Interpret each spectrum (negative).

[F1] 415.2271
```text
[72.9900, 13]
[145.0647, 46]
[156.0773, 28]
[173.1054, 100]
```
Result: C17H31N6O6-; most likely C17H32N6O6 as [M-H]-. No structure assigned. Class: Polypeptides. A better scan would help confirm this. Observed at 382 s. CE 30.

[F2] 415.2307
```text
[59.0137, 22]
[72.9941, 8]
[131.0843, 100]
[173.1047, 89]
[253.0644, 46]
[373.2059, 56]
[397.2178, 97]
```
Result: C17H31N6O6-; most likely C17H32N6O6 as [M-H]-. No structure assigned. Class: Polypeptides. A better scan would help confirm this. Observed at 384 s. CE 30.

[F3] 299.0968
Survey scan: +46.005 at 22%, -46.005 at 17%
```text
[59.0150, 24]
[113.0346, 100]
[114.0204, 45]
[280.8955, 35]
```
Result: The ion is C10H19O10-. Another ion of the same compound would help confirm this. Much of the strong signal is not assigned to this ion. Observed at 385 s. CE 30.

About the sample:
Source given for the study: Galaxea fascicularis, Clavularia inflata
Mass spectrometer: ABI Sciex 6600 TripleTOF
Material: whole coral holobiont
Time: 72 h
Method: HILIC, negative mode
Treatment: heat stress (33 °C)
Sample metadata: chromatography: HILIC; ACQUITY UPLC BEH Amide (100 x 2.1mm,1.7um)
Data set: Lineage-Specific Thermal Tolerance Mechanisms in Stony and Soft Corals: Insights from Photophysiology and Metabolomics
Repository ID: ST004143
